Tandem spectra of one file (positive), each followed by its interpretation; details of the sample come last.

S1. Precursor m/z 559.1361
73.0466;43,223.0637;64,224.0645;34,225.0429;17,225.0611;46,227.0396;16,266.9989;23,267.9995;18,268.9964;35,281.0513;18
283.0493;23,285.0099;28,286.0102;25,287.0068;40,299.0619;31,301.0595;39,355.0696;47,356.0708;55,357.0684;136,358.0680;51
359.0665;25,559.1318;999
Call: No confident match or formula. tR 2946 s.

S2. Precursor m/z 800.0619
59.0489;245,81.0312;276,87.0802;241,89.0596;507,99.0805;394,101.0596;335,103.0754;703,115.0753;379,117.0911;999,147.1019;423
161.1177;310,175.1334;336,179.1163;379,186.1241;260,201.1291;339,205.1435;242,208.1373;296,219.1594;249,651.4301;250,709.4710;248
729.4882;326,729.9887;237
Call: By mass alone: 89.0596 C4H9O2+, 59.0489 C3H7O+. tR 2966 s.

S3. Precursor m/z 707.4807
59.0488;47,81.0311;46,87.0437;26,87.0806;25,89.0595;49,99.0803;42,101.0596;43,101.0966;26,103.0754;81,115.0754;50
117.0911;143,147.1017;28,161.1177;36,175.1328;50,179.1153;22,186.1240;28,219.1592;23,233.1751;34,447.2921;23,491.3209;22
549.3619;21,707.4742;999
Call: By mass alone: 89.0595 C4H9O2+, 87.0437 C4H7O2+, 59.0488 C3H7O+. tR 2969 s.

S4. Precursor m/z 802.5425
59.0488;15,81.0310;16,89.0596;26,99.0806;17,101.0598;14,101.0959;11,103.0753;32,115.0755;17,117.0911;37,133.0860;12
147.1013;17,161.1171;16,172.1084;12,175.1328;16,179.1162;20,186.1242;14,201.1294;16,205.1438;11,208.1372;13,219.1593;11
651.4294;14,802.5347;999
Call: By mass alone: 89.0596 C4H9O2+, 59.0488 C3H7O+. tR 2974 s.

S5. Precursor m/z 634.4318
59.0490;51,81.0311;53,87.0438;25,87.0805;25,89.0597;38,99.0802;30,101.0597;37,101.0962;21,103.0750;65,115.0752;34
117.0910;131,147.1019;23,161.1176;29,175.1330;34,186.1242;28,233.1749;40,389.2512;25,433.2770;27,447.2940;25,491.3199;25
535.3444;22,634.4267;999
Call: By mass alone: 89.0597 C4H9O2+, 87.0438 C4H7O2+, 59.0490 C3H7O+. tR 2975 s.

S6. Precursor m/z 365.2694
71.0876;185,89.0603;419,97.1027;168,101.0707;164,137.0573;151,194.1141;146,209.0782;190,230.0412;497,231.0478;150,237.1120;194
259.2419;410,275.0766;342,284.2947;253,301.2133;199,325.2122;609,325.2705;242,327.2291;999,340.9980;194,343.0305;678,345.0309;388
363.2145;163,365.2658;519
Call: By mass alone: 101.0707 C4H9N2O+, 89.0603 C4H9O2+. tR 2986 s.

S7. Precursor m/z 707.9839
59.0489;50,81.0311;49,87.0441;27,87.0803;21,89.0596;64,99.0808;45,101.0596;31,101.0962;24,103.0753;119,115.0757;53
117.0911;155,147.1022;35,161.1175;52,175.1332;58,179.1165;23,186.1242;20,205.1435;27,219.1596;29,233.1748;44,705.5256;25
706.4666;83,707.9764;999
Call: By mass alone: 147.1022 C7H15O3+, 89.0596 C4H9O2+, 87.0441 C4H7O2+, 59.0489 C3H7O+. tR 2989 s.

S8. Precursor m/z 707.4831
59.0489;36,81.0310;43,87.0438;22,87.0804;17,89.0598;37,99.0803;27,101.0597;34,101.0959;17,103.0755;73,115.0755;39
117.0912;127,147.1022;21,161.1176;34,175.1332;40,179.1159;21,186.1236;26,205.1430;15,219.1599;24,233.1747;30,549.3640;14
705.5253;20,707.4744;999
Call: By mass alone: 147.1022 C7H15O3+, 89.0598 C4H9O2+, 87.0438 C4H7O2+, 59.0489 C3H7O+. tR 2991 s.

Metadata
Organism: Nocardia
Instrument: maXis
Preparation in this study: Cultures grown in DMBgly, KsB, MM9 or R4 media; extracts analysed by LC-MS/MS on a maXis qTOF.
Medium: MM9
Strain: IFM0406
Dataset: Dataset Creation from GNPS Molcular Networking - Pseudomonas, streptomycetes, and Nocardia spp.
